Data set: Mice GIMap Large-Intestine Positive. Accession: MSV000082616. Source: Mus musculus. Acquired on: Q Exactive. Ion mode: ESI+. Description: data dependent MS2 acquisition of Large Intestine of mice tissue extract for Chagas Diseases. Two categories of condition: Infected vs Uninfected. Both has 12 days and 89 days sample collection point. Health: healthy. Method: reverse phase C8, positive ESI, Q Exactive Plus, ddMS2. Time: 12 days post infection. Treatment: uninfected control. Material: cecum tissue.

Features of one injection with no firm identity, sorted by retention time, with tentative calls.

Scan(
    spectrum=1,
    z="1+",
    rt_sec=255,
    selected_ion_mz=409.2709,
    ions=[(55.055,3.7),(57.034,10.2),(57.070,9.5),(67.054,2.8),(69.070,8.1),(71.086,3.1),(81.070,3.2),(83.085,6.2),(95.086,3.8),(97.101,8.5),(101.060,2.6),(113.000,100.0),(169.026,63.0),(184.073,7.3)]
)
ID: Ion C20H42O6P+, likely [M+H]+ of C20H41O6P; structure open.
Possible structures for C20H41O6P [M+H]+ (probability): CCCCCCCCCCCCCCCC1OCC(COP(=O)(O)OC)O1 (in silico) 0.19 | not listed 0.81
Peak assignments: m/z 57.034 C3H5O+ | m/z 57.070 C4H9+ | m/z 69.070 C5H9+ | m/z 83.085 C6H11+ | m/z 97.101 C7H13+ | m/z 113.000 CH6O4P+ | m/z 169.026 C4H10O5P+

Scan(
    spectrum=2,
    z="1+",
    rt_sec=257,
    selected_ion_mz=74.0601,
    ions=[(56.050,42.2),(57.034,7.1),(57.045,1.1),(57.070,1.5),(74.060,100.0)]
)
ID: [M+H]+ of C3H7NO; best candidate, uncertain: Aminoacetone, CC(=O)CN.
Possible structures for C3H7NO [M+H]+ (probability): Aminoacetone, CC(=O)CN 0.52 | not listed 0.48
Peak assignments: m/z 56.050 C3H6N+ (H2O lost) | m/z 57.034 C3H5O+ (NH3 lost) | m/z 74.060 C3H8NO+ precursor

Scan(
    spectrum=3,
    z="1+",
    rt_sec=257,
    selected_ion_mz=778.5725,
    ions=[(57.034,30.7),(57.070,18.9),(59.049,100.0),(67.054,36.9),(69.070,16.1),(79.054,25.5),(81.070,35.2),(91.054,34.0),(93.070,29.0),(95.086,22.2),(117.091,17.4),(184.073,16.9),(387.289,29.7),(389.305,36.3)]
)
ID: Tentative composition C45H81NO7P+. A better scan would help confirm this.
Peak assignments: m/z 57.034 C3H5O+ | m/z 57.070 C4H9+ | m/z 59.049 C3H7O+ | m/z 67.054 C5H7+ | m/z 69.070 C5H9+ | m/z 79.054 C6H7+ | m/z 81.070 C6H9+ | m/z 91.054 C7H7+ | m/z 93.070 C7H9+ | m/z 95.086 C7H11+ | m/z 117.091 C6H13O2+ | m/z 184.073 C5H15NO4P+ | m/z 387.289 C25H39O3+ | m/z 389.305 C25H41O3+

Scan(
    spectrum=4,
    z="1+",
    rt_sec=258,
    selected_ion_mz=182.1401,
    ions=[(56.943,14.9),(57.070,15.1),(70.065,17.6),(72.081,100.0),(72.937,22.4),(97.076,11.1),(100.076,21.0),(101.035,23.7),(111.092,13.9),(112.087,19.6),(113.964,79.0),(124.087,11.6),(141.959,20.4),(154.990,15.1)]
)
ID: Tentative composition C8H16N5+. Another ion of the same compound would help confirm this.

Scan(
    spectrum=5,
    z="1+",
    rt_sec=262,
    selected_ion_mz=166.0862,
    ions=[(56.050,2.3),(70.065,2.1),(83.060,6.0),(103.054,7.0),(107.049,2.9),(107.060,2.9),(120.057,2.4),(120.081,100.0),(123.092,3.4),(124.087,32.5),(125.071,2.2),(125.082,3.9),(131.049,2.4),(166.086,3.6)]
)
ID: Likely Phenylalanine, NC(Cc1ccccc1)C(=O)O (C9H11NO2, [M+H]+). Class: Carboxylic acids and derivatives.
Possible structures for C9H11NO2 [M+H]+ (probability): Phenylalanine, NC(Cc1ccccc1)C(=O)O 0.89 | not listed 0.11
Peak assignments: m/z 103.054 C8H7+ (CH5NO2 lost) | m/z 120.081 C8H10N+ phenylalanine immonium | m/z 166.086 C9H12NO2+ precursor

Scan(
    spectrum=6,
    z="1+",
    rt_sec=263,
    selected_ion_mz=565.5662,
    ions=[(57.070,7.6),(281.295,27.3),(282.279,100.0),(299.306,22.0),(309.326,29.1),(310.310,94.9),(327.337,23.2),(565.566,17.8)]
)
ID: Likely N-[2-(hexadecanoylamino)ethyl]octadecanamide, CCCCCCCCCCCCCCCCCC(=O)NCCNC(=O)CCCCCCCCCCCCCCC or a close isomer (C36H72N2O2, [M+H]+). Class: Fatty Acyls.
Possible structures for C36H72N2O2 [M+H]+ (probability): N-[2-(hexadecanoylamino)ethyl]octadecanamide, CCCCCCCCCCCCCCCCCC(=O)NCCNC(=O)CCCCCCCCCCCCCCC 0.73 | not listed 0.27
Peak assignments: m/z 57.070 C4H9+ | m/z 281.295 C18H37N2+ | m/z 282.279 C18H36NO+ | m/z 299.306 C18H39N2O+ | m/z 309.326 C20H41N2+ | m/z 310.310 C20H40NO+ | m/z 327.337 C20H43N2O+ | m/z 565.566 C36H73N2O2+ precursor

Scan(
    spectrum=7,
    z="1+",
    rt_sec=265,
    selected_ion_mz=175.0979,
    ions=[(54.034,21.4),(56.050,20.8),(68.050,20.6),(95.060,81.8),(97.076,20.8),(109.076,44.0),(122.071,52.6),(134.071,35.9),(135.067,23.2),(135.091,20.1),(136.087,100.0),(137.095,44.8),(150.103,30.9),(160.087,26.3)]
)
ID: The ion is C9H11N4+. A better scan would help confirm this.
Peak assignments: m/z 54.034 C3H4N+ | m/z 56.050 C3H6N+ | m/z 68.050 C4H6N+ | m/z 95.060 C5H7N2+ (C4H4N2 lost) | m/z 97.076 C5H9N2+ (C4H2N2 lost) | m/z 109.076 C6H9N2+ (C3H2N2 lost) | m/z 122.071 C6H8N3+ (C3H3N lost) | m/z 134.071 C7H8N3+ (C2H3N lost) | m/z 135.067 C6H7N4+ (C3H4 lost) | m/z 135.091 C8H11N2+ (CN2 lost) | m/z 136.087 C7H10N3+ (C2HN lost)

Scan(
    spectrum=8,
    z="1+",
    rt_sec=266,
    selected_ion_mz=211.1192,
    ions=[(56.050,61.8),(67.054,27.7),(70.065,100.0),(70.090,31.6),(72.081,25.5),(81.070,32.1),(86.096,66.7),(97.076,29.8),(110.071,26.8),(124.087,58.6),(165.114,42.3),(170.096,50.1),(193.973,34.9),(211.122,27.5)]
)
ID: Tentative composition C9H15N4O2+.
Peak assignments: m/z 56.050 C3H6N+ | m/z 67.054 C5H7+ | m/z 70.065 C4H8N+ | m/z 72.081 C4H10N+ | m/z 81.070 C6H9+ | m/z 86.096 C5H12N+ | m/z 97.076 C5H9N2+ | m/z 110.071 C5H8N3+ | m/z 124.087 C6H10N3+ (C3H5NO2 lost) | m/z 165.114 C8H13N4+ (CH2O2 lost)

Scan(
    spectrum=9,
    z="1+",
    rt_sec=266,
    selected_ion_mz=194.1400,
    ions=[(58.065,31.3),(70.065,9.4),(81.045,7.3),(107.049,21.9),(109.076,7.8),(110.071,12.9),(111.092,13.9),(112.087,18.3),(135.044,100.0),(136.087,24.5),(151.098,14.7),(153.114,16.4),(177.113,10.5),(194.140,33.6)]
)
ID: Tentative composition C9H16N5+.
Peak assignments: m/z 58.065 C3H8N+ | m/z 70.065 C4H8N+ | m/z 81.045 C4H5N2+ | m/z 109.076 C6H9N2+ (C3H7N3 lost) | m/z 110.071 C5H8N3+ (C4H8N2 lost) | m/z 111.092 C6H11N2+ (C3H5N3 lost) | m/z 112.087 C5H10N3+ (C4H6N2 lost) | m/z 136.087 C7H10N3+ (C2H6N2 lost) | m/z 151.098 C7H11N4+ (C2H5N lost) | m/z 153.114 C7H13N4+ (C2H3N lost) | m/z 194.140 C9H16N5+ precursor

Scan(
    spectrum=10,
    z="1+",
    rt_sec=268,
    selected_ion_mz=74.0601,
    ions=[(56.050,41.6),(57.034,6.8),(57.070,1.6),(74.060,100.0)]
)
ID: [M+H]+ of C3H7NO; best candidate, uncertain: Aminoacetone, CC(=O)CN.
Possible structures for C3H7NO [M+H]+ (probability): Aminoacetone, CC(=O)CN 0.52 | not listed 0.48
Peak assignments: m/z 56.050 C3H6N+ (H2O lost) | m/z 57.034 C3H5O+ (NH3 lost) | m/z 74.060 C3H8NO+ precursor

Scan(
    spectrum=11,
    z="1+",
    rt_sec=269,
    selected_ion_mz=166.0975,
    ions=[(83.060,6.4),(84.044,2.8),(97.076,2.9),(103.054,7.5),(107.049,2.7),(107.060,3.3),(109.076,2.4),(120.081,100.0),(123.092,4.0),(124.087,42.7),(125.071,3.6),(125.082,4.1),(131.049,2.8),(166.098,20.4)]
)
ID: Ion C8H12N3O+, likely [M+H]+ of C8H11N3O; structure open.

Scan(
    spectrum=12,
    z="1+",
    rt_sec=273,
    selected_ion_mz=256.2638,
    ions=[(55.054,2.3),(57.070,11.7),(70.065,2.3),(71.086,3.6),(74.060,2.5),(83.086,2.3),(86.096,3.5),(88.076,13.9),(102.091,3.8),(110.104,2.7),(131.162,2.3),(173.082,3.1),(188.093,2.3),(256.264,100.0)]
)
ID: Ion C16H34NO+, likely [M+H]+ of C16H33NO; structure open.
Possible structures for C16H33NO [M+H]+ (probability): Palmitamide, CCCCCCCCCCCCCCCC(N)=O 0.14 | 4-Dodecylmorpholine, CCCCCCCCCCCCN1CCOCC1 0.05 | not listed 0.81
Peak assignments: m/z 55.054 C4H7+ | m/z 57.070 C4H9+ | m/z 70.065 C4H8N+ | m/z 71.086 C5H11+ | m/z 74.060 C3H8NO+ | m/z 83.086 C6H11+ | m/z 86.096 C5H12N+ | m/z 88.076 C4H10NO+ | m/z 102.091 C5H12NO+ | m/z 256.264 C16H34NO+ precursor

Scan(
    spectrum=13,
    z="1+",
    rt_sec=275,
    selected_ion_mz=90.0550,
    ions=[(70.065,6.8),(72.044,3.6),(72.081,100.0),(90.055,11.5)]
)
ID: The ion is C3H8NO2+. Some main peaks are unassigned, so the spectrum may be mixed.

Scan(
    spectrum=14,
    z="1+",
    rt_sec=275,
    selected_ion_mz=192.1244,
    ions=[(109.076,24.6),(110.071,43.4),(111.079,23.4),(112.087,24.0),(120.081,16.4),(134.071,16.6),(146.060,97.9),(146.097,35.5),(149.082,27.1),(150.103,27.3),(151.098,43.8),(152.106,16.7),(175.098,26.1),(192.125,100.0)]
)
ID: Tentative composition C9H14N5+.
Peak assignments: m/z 109.076 C6H9N2+ (C3H5N3 lost) | m/z 110.071 C5H8N3+ (C4H6N2 lost) | m/z 112.087 C5H10N3+ (C4H4N2 lost) | m/z 134.071 C7H8N3+ (C2H6N2 lost) | m/z 149.082 C7H9N4+ (C2H5N lost) | m/z 150.103 C8H12N3+ (CH2N2 lost) | m/z 151.098 C7H11N4+ (C2H3N lost) | m/z 152.106 C7H12N4+• | m/z 175.098 C9H11N4+ (NH3 lost) | m/z 192.125 C9H14N5+ precursor

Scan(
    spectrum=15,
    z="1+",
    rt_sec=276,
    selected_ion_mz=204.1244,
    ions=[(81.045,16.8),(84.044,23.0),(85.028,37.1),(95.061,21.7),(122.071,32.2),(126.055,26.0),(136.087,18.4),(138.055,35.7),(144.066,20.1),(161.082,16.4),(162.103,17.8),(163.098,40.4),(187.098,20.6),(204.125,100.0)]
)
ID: Tentative composition C10H14N5+.
Peak assignments: m/z 81.045 C4H5N2+ | m/z 95.061 C5H7N2+ | m/z 122.071 C6H8N3+ (C4H6N2 lost) | m/z 136.087 C7H10N3+ (C3H4N2 lost) | m/z 161.082 C8H9N4+ (C2H5N lost) | m/z 162.103 C9H12N3+ (CH2N2 lost) | m/z 163.098 C8H11N4+ (C2H3N lost) | m/z 187.098 C10H11N4+ (NH3 lost) | m/z 204.125 C10H14N5+ precursor

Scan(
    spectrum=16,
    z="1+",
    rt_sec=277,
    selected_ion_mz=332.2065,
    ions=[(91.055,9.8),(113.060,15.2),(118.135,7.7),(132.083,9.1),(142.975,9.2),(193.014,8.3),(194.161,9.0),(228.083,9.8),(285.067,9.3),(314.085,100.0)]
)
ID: Fragments with one fitting formula: 113.060 C6H9O2+, 91.055 C7H7+.

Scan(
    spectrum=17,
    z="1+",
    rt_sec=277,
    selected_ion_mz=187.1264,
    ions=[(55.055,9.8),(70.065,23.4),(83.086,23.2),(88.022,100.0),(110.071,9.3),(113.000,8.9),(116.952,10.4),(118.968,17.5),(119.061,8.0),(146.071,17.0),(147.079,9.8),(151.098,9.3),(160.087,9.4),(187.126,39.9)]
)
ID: [M+H]+ of C9H18N2S; best candidate, uncertain: 3-cyclohexyl-1,1-dimethylthiourea, CN(C)C(=S)NC1CCCCC1.
Possible structures for C9H18N2S [M+H]+ (probability): 3-cyclohexyl-1,1-dimethylthiourea, CN(C)C(=S)NC1CCCCC1 0.52 | not listed 0.48
Peak assignments: m/z 55.055 C4H7+ | m/z 70.065 C4H8N+ | m/z 83.086 C6H11+ | m/z 88.022 C3H6NS+ (C6H13N lost) | m/z 187.126 C9H19N2S+ precursor

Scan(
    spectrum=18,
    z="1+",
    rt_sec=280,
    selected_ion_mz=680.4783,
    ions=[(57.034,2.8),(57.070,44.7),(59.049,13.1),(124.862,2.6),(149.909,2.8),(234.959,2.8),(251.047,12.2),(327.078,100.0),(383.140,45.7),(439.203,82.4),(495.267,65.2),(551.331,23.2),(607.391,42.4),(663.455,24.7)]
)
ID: Likely Tris(2,4-di-tert-butylphenyl)phosphate, CC(C)(C)c1ccc(OP(=O)(Oc2ccc(C(C)(C)C)cc2C(C)(C)C)Oc2ccc(C(C)(C)C)cc2C(C)(C)C)c(C(C)(C)C)c1 (C42H63O4P, [M+NH4]+).
Possible structures for C42H63O4P [M+NH4]+ (probability): Tris(2,4-di-tert-butylphenyl)phosphate, CC(C)(C)c1ccc(OP(=O)(Oc2ccc(C(C)(C)C)cc2C(C)(C)C)Oc2ccc(C(C)(C)C)cc2C(C)(C)C)c(C(C)(C)C)c1 0.72 | not listed 0.28
Peak assignments: m/z 57.070 C4H9+ (*C(C)(C)C) | m/z 59.049 C3H7O+ | m/z 251.047 C12H12O4P+ | m/z 327.078 C18H16O4P+ | m/z 383.140 C22H24O4P+ | m/z 439.203 C26H32O4P+ | m/z 495.267 C30H40O4P+ | m/z 607.391 C38H56O4P+ (C4H11N lost) | m/z 663.455 C42H64O4P+ (NH3 lost)

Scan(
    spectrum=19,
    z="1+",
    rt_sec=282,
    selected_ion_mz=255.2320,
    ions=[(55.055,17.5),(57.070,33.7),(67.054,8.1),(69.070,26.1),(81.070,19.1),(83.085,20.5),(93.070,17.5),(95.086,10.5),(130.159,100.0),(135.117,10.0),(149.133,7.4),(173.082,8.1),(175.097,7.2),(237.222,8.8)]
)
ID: The ion is C16H31O2+. Class: Fatty Acyls.
Peak assignments: m/z 55.055 C4H7+ | m/z 57.070 C4H9+ | m/z 67.054 C5H7+ | m/z 69.070 C5H9+ | m/z 81.070 C6H9+ | m/z 83.085 C6H11+ | m/z 93.070 C7H9+ | m/z 95.086 C7H11+ | m/z 135.117 C10H15+ | m/z 237.222 C16H29O+ (H2O lost)

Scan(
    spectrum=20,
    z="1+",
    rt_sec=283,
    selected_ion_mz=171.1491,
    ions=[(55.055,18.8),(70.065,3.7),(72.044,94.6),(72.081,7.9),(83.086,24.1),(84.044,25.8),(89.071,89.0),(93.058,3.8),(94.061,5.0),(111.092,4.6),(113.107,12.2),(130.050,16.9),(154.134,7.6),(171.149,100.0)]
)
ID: Ion C9H19N2O+, likely [M+H]+ of C9H18N2O; structure open.
Possible structures for C9H18N2O [M+H]+ (probability): 3-Cyclohexyl-1,1-dimethylurea, CN(C)C(=O)NC1CCCCC1 0.44 | not listed 0.56
Peak assignments: m/z 55.055 C4H7+ | m/z 72.044 C3H6NO+ (C6H13N lost) | m/z 72.081 C4H10N+ (C5H9NO lost) | m/z 83.086 C6H11+ (C3H8N2O lost) | m/z 84.044 C4H6NO+ (C5H13N lost) | m/z 89.071 C3H9N2O+ (C6H10 lost) | m/z 111.092 C6H11N2+ (C3H8O lost) | m/z 113.107 C6H13N2+ (C3H6O lost) | m/z 171.149 C9H19N2O+ precursor

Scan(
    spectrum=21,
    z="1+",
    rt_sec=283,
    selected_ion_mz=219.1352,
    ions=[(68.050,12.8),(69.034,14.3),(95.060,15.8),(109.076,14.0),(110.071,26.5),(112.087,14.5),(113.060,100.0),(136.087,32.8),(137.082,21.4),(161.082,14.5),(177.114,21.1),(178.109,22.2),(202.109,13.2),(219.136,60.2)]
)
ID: Tentative composition C10H15N6+.
Possible structures for C10H14N6 [M+H]+ (probability): 1,4,7-triazecane-1,4,7-tricarbonitrile, N#CN1CCCN(C#N)CCN(C#N)CC1 0.19 | not listed 0.81
Peak assignments: m/z 68.050 C4H6N+ | m/z 95.060 C5H7N2+ | m/z 109.076 C6H9N2+ | m/z 110.071 C5H8N3+ | m/z 112.087 C5H10N3+ | m/z 136.087 C7H10N3+ (C3H5N3 lost) | m/z 137.082 C6H9N4+ (C4H6N2 lost) | m/z 161.082 C8H9N4+ (C2H6N2 lost) | m/z 178.109 C8H12N5+ (C2H3N lost) | m/z 202.109 C10H12N5+ (NH3 lost) | m/z 219.136 C10H15N6+ precursor

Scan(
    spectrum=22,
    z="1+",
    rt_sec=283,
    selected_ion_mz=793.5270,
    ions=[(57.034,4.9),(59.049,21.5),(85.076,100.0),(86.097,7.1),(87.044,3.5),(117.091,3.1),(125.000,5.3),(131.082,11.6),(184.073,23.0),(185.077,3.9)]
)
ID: Fragments with one fitting formula: 131.082 C5H11N2O2+, 86.097 C5H12N+, 85.076 C4H9N2+, 59.049 C3H7O+.

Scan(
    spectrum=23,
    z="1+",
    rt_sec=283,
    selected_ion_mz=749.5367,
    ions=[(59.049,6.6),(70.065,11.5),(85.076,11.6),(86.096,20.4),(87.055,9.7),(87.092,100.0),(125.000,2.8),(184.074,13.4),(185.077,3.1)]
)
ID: Fragments with one fitting formula: 87.092 C4H11N2+, 87.055 C3H7N2O+, 86.096 C5H12N+, 85.076 C4H9N2+, 70.065 C4H8N+, 59.049 C3H7O+.

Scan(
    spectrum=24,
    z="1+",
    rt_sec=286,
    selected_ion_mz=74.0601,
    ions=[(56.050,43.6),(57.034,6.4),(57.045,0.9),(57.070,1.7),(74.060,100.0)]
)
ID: [M+H]+ of C3H7NO; best candidate, uncertain: Aminoacetone, CC(=O)CN.
Possible structures for C3H7NO [M+H]+ (probability): Aminoacetone, CC(=O)CN 0.52 | not listed 0.48
Peak assignments: m/z 56.050 C3H6N+ (H2O lost) | m/z 57.034 C3H5O+ (NH3 lost) | m/z 74.060 C3H8NO+ precursor

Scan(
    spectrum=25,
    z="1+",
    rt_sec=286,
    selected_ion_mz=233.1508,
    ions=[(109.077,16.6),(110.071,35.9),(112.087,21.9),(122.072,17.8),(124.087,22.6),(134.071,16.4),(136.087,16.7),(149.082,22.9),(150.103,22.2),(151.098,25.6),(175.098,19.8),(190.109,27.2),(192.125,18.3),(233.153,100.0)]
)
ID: Candidate ion formulas, none certain: C11H17N6+ (score 0.71, explains 100%). Assuming C11H17N6+: main product ions: 192.125 C9H14N5+, 190.109 C9H12N5+, 175.098 C9H11N4+, 151.098 C7H11N4+, 150.103 C8H12N3+, 149.082 C7H9N4+, 136.087 C7H10N3+, 134.071 C7H8N3+, 124.087 C6H10N3+, 122.072 C6H8N3+, 112.087 C5H10N3+, 110.071 C5H8N3+, 109.077 C6H9N2+.

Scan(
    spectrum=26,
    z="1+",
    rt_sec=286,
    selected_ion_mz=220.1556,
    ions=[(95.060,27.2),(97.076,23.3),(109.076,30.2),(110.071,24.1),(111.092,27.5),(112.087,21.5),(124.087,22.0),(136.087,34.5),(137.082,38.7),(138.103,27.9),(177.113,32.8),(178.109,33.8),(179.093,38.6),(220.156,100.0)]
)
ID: Tentative composition C11H18N5+.
Peak assignments: m/z 95.060 C5H7N2+ | m/z 97.076 C5H9N2+ | m/z 109.076 C6H9N2+ | m/z 110.071 C5H8N3+ | m/z 111.092 C6H11N2+ | m/z 112.087 C5H10N3+ | m/z 124.087 C6H10N3+ (C5H8N2 lost) | m/z 136.087 C7H10N3+ (C4H8N2 lost) | m/z 137.082 C6H9N4+ (C5H9N lost) | m/z 138.103 C7H12N3+ (C4H6N2 lost) | m/z 178.109 C8H12N5+ (C3H6 lost) | m/z 220.156 C11H18N5+ precursor

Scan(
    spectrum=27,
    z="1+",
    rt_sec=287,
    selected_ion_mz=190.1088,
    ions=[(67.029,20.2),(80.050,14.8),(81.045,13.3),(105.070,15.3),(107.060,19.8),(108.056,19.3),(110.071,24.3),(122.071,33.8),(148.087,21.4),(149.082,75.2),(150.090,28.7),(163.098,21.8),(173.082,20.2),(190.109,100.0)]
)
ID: The ion is C9H12N5+. A better scan would help confirm this.
Peak assignments: m/z 67.029 C3H3N2+ | m/z 80.050 C5H6N+ | m/z 81.045 C4H5N2+ | m/z 107.060 C6H7N2+ (C3H5N3 lost) | m/z 108.056 C5H6N3+ (C4H6N2 lost) | m/z 110.071 C5H8N3+ (C4H4N2 lost) | m/z 122.071 C6H8N3+ (C3H4N2 lost) | m/z 148.087 C8H10N3+ (CH2N2 lost) | m/z 149.082 C7H9N4+ (C2H3N lost) | m/z 150.090 C7H10N4+• | m/z 163.098 C8H11N4+ (HCN lost) | m/z 173.082 C9H9N4+ (NH3 lost) | m/z 190.109 C9H12N5+ precursor

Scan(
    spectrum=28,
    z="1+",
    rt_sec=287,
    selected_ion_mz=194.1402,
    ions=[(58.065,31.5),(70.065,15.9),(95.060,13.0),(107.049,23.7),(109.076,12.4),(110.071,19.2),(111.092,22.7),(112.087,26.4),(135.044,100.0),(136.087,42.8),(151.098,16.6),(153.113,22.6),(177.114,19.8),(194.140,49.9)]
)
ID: Tentative composition C9H16N5+.
Peak assignments: m/z 58.065 C3H8N+ | m/z 70.065 C4H8N+ | m/z 95.060 C5H7N2+ (C4H9N3 lost) | m/z 109.076 C6H9N2+ (C3H7N3 lost) | m/z 110.071 C5H8N3+ (C4H8N2 lost) | m/z 111.092 C6H11N2+ (C3H5N3 lost) | m/z 112.087 C5H10N3+ (C4H6N2 lost) | m/z 136.087 C7H10N3+ (C2H6N2 lost) | m/z 151.098 C7H11N4+ (C2H5N lost) | m/z 153.113 C7H13N4+ (C2H3N lost) | m/z 194.140 C9H16N5+ precursor

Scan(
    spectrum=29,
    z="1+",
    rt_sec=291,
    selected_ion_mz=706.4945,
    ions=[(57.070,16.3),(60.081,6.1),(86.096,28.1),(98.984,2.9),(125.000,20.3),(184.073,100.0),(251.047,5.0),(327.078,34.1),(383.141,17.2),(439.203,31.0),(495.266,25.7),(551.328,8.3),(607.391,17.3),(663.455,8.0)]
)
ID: Fragments with one fitting formula: 86.096 C5H12N+, 60.081 C3H10N+, 57.070 C4H9+.
